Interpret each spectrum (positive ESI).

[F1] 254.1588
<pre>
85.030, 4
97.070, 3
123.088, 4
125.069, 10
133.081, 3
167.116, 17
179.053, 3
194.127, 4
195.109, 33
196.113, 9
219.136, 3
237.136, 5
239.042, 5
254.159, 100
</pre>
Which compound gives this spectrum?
Tentative composition C10H24NO6+. The call may need more than this one scan. Elutes at 0.6 min.

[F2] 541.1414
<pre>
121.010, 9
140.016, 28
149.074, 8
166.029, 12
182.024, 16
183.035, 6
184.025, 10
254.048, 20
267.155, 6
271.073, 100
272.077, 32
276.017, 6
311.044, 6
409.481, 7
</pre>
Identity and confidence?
Tentative composition C22H29N4O8S2+. This scan alone may not settle the call. Confidence 0.71. Elutes at 1.3 min.
Assigned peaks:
- 121.010: C7H5S+
- 140.016: C6H6NOS+
- 149.074: C5H13N2OS+
- 184.025: C8H10NS2+
- 254.048: C11H12NO4S+
- 271.073: C11H15N2O4S+
- 276.017: C9H10NO7S+
- 311.044: C11H11N4O5S+

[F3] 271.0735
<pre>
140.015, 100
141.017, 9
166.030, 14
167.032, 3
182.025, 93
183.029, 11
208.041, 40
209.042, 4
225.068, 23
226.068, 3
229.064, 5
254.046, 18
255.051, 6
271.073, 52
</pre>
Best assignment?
[M+H]+ of C11H14N2O4S, probably 3-(Cystein-S-yl)paracetamol, CC(=O)Nc1ccc(O)c(SCC(N)C(=O)O)c1. Confidence 0.76. Elutes at 1.3 min.
Candidates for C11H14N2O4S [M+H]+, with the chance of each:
- 3-(Cystein-S-yl)paracetamol, CC(=O)Nc1ccc(O)c(SCC(N)C(=O)O)c1 (76%)
- something else (24%)
Assigned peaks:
- 140.015: C6H6NOS+
- 208.041: C10H10NO2S+ (CH5NO2 lost)
- 225.068: C10H13N2O2S+ (CH2O2 lost)
- 229.064: C9H13N2O3S+ (C2H2O lost)
- 271.073: C11H15N2O4S+ (precursor)

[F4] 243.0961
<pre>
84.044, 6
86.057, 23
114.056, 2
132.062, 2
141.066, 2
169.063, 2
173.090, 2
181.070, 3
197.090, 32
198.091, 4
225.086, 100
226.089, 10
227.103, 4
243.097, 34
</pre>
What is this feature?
Precursor loses H2O to 225.086, CH2O2 to 197.090. By mass alone: 84.044 C4H6NO+. Elutes at 0.6 min.

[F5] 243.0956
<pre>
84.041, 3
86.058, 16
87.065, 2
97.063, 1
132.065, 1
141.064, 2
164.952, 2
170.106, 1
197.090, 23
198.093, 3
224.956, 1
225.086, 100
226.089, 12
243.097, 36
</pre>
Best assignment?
Tentative composition C8H16N2NaO5+. Another ion of the same compound would help confirm this. Elutes at 0.6 min.

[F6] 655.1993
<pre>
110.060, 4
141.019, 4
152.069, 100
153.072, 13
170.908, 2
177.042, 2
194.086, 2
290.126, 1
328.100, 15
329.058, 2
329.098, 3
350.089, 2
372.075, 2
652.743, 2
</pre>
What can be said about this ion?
The ion is C28H35N2O16+. Elutes at 0.7 min.

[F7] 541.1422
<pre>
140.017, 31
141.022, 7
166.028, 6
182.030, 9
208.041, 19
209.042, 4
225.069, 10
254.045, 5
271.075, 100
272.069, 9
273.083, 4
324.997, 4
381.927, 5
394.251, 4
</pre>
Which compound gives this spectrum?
Tentative composition C22H29N4O8S2+. This scan alone may not settle the call. Confidence 0.71. Elutes at 1.3 min.
Assigned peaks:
- 140.017: C6H6NOS+
- 254.045: C14H8NO4+

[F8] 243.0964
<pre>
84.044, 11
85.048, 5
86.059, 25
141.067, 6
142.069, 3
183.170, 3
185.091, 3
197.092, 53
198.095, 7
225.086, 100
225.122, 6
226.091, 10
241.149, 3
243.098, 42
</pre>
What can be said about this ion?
Tentative formulas, best first: C10H15N2O5+, score 0.88. The first would be C10H14N2O5 as [M+H]+. If C10H15N2O5+: peaks explained: 225.086 C10H13N2O4+, 197.092 C9H13N2O3+, 86.059 C4H8NO+, 84.044 C4H6NO+. Precursor loses H2O to 225.086, CH2O2 to 197.092. Elutes at 0.5 min.

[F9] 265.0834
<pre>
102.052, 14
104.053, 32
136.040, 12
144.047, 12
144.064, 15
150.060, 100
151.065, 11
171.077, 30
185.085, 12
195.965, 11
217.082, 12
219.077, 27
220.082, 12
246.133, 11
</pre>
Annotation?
Precursor loses CH2O2 to 219.077, C5H7NO3 to 136.040. Elutes at 0.6 min.

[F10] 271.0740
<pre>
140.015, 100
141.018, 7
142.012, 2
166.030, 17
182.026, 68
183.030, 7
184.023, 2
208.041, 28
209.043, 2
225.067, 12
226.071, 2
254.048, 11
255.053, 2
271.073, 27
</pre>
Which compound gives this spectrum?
[M+H]+ of C11H14N2O4S, probably 3-(Cystein-S-yl)paracetamol, CC(=O)Nc1ccc(O)c(SCC(N)C(=O)O)c1. Likely class: Carboxylic acids and derivatives. Confidence 0.76. Elutes at 1.4 min.
Candidates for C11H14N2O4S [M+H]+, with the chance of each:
- 3-(Cystein-S-yl)paracetamol, CC(=O)Nc1ccc(O)c(SCC(N)C(=O)O)c1 (76%)
- something else (24%)
Assigned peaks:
- 140.015: C6H6NOS+
- 182.026: C8H8NO2S+ (*Sc1cc(NC(C)=O)ccc1O)
- 208.041: C10H10NO2S+ (CH5NO2 lost)
- 254.048: C11H12NO4S+ (NH3 lost)
- 271.073: C11H15N2O4S+ (precursor)

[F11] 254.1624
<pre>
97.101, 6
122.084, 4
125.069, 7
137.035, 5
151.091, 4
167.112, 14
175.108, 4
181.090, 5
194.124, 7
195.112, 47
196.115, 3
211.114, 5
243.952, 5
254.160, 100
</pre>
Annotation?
Ion C11H20N5O2+, likely [M+H]+ of C11H19N5O2; structure open. This scan alone may not settle the call. Confidence 0.72. Elutes at 0.6 min.
Candidates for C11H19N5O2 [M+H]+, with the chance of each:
- Verpacamide A, NC(N)=NCCCC1NC(=O)C2CCCN2C1=O (33%)
- something else (67%)
Assigned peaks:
- 97.101: C7H13+
- 137.035: C6H5N2O2+
- 195.112: C10H15N2O2+ (CH5N3 lost)
- 254.160: C11H20N5O2+ (precursor)

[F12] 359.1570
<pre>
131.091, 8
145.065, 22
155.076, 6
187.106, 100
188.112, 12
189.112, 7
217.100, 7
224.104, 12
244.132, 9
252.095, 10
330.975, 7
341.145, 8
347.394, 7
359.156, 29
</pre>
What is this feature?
No confident match or formula. Elutes at 0.6 min.

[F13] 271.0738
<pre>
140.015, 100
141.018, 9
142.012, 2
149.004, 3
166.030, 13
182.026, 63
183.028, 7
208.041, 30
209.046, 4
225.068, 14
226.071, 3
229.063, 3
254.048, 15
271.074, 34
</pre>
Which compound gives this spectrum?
[M+H]+ of C11H14N2O4S, probably 3-(Cystein-S-yl)paracetamol, CC(=O)Nc1ccc(O)c(SCC(N)C(=O)O)c1. Likely class: Carboxylic acids and derivatives. Confidence 0.76. Elutes at 1.5 min.
Candidates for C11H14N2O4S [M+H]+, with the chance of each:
- 3-(Cystein-S-yl)paracetamol, CC(=O)Nc1ccc(O)c(SCC(N)C(=O)O)c1 (76%)
- something else (24%)
Assigned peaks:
- 140.015: C6H6NOS+
- 182.026: C8H8NO2S+ (*Sc1cc(NC(C)=O)ccc1O)
- 208.041: C10H10NO2S+ (CH5NO2 lost)
- 225.068: C10H13N2O2S+ (CH2O2 lost)
- 254.048: C11H12NO4S+ (NH3 lost)
- 271.074: C11H15N2O4S+ (precursor)

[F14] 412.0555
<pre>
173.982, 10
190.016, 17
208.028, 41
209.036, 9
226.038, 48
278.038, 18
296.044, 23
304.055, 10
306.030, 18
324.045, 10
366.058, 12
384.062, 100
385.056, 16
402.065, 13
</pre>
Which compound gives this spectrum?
No confident match or formula. Elutes at 0.7 min.

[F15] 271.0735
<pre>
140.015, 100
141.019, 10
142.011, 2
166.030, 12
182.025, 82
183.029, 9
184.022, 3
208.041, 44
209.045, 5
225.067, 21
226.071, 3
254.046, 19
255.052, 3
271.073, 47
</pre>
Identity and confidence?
[M+H]+ of C11H14N2O4S, probably 3-(Cystein-S-yl)paracetamol, CC(=O)Nc1ccc(O)c(SCC(N)C(=O)O)c1. Likely class: Carboxylic acids and derivatives. Confidence 0.76. Elutes at 1.3 min.
Candidates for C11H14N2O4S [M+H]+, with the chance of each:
- 3-(Cystein-S-yl)paracetamol, CC(=O)Nc1ccc(O)c(SCC(N)C(=O)O)c1 (76%)
- something else (24%)
Assigned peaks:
- 140.015: C6H6NOS+
- 182.025: C8H8NO2S+ (*Sc1cc(NC(C)=O)ccc1O)
- 208.041: C10H10NO2S+ (CH5NO2 lost)
- 225.067: C10H13N2O2S+ (CH2O2 lost)
- 254.046: C11H12NO4S+ (NH3 lost)
- 271.073: C11H15N2O4S+ (precursor)

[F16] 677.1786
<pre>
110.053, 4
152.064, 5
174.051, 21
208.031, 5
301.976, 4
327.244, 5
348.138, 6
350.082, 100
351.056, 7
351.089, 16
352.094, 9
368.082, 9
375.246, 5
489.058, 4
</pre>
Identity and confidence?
The ion is C28H34N2NaO16+. This scan alone may not settle the call. Confidence 0.90. Elutes at 0.7 min.
Assigned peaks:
- 327.244: C21H31N2O+
- 348.138: C25H18NO+
- 368.082: C12H18NO12+

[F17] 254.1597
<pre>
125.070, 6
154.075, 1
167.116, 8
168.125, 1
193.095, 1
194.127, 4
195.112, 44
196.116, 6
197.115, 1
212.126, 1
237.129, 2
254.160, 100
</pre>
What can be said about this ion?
[M+H]+ of C11H19N5O2; a weak lead is Verpacamide A, NC(N)=NCCCC1NC(=O)C2CCCN2C1=O or something close to it. Likely class: Carboxylic acids and derivatives. Confidence 0.59. Elutes at 1.2 min.
Candidates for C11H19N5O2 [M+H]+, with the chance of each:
- Verpacamide A, NC(N)=NCCCC1NC(=O)C2CCCN2C1=O (59%)
- something else (41%)
Assigned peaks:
- 125.070: C6H9N2O+
- 167.116: C7H13N5+•
- 194.127: C10H16N3O+ (CH4N2O lost)
- 195.112: C10H15N2O2+ (CH5N3 lost)
- 254.160: C11H20N5O2+ (precursor)

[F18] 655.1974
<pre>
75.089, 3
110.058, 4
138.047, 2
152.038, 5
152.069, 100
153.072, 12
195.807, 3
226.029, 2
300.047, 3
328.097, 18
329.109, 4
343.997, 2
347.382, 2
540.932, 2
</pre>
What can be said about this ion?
Tentative composition C28H35N2O16+. Another ion of the same compound would help confirm this. Elutes at 0.7 min.

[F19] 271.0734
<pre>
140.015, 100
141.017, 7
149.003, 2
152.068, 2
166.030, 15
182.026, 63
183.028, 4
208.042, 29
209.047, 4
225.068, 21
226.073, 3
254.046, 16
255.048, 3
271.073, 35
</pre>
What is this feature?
The ion is C11H15N2O4S+. Likely class: Carboxylic acids and derivatives. Confidence 1.00. Elutes at 1.3 min.
Assigned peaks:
- 182.026: C8H8NO2S+ (C3H7NO2 lost)
- 208.042: C10H10NO2S+ (CH5NO2 lost)
- 225.068: C10H13N2O2S+ (CH2O2 lost)
- 254.046: C11H12NO4S+ (NH3 lost)
- 271.073: C11H15N2O4S+ (precursor)

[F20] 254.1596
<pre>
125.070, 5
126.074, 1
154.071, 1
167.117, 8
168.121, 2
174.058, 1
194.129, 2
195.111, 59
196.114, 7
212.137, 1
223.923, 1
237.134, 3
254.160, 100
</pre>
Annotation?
[M+H]+ of C11H19N5O2; a weak lead is Verpacamide A, NC(N)=NCCCC1NC(=O)C2CCCN2C1=O or something close to it. Likely class: Carboxylic acids and derivatives. Confidence 0.59. Elutes at 1.1 min.
Candidates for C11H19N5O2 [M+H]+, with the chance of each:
- Verpacamide A, NC(N)=NCCCC1NC(=O)C2CCCN2C1=O (59%)
- something else (41%)
Assigned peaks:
- 125.070: C6H9N2O+
- 167.117: C9H15N2O+ (C2H5N3O lost)
- 195.111: C8H13N5O+•
- 237.134: C11H17N4O2+ (NH3 lost)
- 254.160: C11H20N5O2+ (precursor)

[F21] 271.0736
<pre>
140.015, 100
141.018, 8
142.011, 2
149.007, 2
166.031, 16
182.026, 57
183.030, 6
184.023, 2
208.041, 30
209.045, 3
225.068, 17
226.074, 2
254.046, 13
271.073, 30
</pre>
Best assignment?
[M+H]+ of C11H14N2O4S, probably 3-(Cystein-S-yl)paracetamol, CC(=O)Nc1ccc(O)c(SCC(N)C(=O)O)c1. Likely class: Carboxylic acids and derivatives. Confidence 0.76. Elutes at 1.5 min.
Candidates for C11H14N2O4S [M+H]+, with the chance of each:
- 3-(Cystein-S-yl)paracetamol, CC(=O)Nc1ccc(O)c(SCC(N)C(=O)O)c1 (76%)
- something else (24%)
Assigned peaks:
- 140.015: C6H6NOS+
- 166.031: C8H8NOS+
- 182.026: C8H8NO2S+ (*Sc1cc(NC(C)=O)ccc1O)
- 208.041: C10H10NO2S+ (CH5NO2 lost)
- 225.068: C10H13N2O2S+ (CH2O2 lost)
- 254.046: C11H12NO4S+ (NH3 lost)
- 271.073: C11H15N2O4S+ (precursor)

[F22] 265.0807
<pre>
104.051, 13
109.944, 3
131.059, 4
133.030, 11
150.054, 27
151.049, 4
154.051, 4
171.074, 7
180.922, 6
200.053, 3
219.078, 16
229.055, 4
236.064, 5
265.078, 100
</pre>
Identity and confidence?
Tentative composition C10H14N2NaO5+. This scan alone may not settle the call. Elutes at 0.6 min.

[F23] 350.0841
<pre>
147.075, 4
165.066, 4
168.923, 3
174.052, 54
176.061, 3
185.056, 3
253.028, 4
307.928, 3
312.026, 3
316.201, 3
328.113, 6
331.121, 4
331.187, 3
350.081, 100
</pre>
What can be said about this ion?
[M+Na]+ of C14H17NO8; a weak lead is Acetaminophen glucuronide, CC(=O)Nc1ccc(OC2OC(C(=O)O)C(O)C(O)C2O)cc1 or something close to it. Confidence 0.60. Elutes at 0.7 min.
Candidates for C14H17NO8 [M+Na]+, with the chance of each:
- Acetaminophen glucuronide, CC(=O)Nc1ccc(OC2OC(C(=O)O)C(O)C(O)C2O)cc1 (39%)
- CC(=O)Nc1cccc(OC2OC(C(=O)O)C(O)C(O)C2O)c1 (in silico) (3%)
- something else (58%)
Assigned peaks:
- 174.052: C8H9NNaO2+
- 185.056: C10H10NaO2+
- 350.081: C14H17NNaO8+ (precursor)

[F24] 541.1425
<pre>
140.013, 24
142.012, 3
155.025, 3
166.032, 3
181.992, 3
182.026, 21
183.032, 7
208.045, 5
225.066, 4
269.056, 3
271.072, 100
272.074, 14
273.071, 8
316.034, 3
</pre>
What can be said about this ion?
The ion is C22H29N4O8S2+. This scan alone may not settle the call. Confidence 0.94. Elutes at 1.5 min.
Assigned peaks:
- 182.026: C8H8NO2S+
- 271.072: C14H11N2O4+

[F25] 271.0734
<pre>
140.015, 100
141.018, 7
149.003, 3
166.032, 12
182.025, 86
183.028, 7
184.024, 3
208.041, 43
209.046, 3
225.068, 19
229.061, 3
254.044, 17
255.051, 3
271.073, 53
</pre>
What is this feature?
[M+H]+ of C11H14N2O4S, probably 3-(Cystein-S-yl)paracetamol, CC(=O)Nc1ccc(O)c(SCC(N)C(=O)O)c1. Likely class: Carboxylic acids and derivatives. Confidence 0.76. Elutes at 1.3 min.
Candidates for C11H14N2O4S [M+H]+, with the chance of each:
- 3-(Cystein-S-yl)paracetamol, CC(=O)Nc1ccc(O)c(SCC(N)C(=O)O)c1 (76%)
- something else (24%)
Assigned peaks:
- 140.015: C6H6NOS+
- 166.032: C8H8NOS+
- 208.041: C10H10NO2S+ (CH5NO2 lost)
- 225.068: C10H13N2O2S+ (CH2O2 lost)
- 271.073: C11H15N2O4S+ (precursor)

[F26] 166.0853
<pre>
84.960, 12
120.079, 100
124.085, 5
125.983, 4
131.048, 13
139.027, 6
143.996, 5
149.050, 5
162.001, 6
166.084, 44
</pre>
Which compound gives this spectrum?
Tentative composition C9H12NO2+. This scan alone may not settle the call. Elutes at 0.9 min.

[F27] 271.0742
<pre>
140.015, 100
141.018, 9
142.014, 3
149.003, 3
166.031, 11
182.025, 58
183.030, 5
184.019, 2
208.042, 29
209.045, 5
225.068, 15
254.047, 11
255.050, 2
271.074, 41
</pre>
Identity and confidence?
Tentative composition C11H15N2O4S+. The call may need more than this one scan. Elutes at 1.4 min.

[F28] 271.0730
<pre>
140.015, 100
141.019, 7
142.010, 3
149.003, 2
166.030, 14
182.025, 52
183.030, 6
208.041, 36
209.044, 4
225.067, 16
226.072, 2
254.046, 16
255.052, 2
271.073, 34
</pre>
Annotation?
[M+H]+ of C11H14N2O4S, probably 3-(Cystein-S-yl)paracetamol, CC(=O)Nc1ccc(O)c(SCC(N)C(=O)O)c1. Likely class: Carboxylic acids and derivatives. Confidence 0.76. Elutes at 1.5 min.
Candidates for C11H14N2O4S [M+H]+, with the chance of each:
- 3-(Cystein-S-yl)paracetamol, CC(=O)Nc1ccc(O)c(SCC(N)C(=O)O)c1 (76%)
- something else (24%)
Assigned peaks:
- 140.015: C6H6NOS+
- 208.041: C10H10NO2S+ (CH5NO2 lost)
- 254.046: C11H12NO4S+ (NH3 lost)
- 271.073: C11H15N2O4S+ (precursor)

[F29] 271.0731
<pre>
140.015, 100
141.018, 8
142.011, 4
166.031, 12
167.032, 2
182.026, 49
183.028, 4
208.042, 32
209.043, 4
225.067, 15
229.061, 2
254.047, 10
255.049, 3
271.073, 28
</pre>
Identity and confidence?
The ion is C11H15N2O4S+. Likely class: Carboxylic acids and derivatives. Confidence 1.00. Elutes at 1.4 min.
Assigned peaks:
- 166.031: C8H8NOS+
- 182.026: C8H8NO2S+ (C3H7NO2 lost)
- 208.042: C10H10NO2S+ (CH5NO2 lost)
- 225.067: C10H13N2O2S+ (CH2O2 lost)
- 254.047: C11H12NO4S+ (NH3 lost)
- 271.073: C11H15N2O4S+ (precursor)

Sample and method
Source: Homo sapiens
Mass spectrometer: maXis
Study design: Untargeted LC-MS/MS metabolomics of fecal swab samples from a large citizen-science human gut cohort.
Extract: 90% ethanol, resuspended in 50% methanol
Clinical group: unhealthy (not otherwise specified)
Material: feces
Study: AmericanGut3K dataset
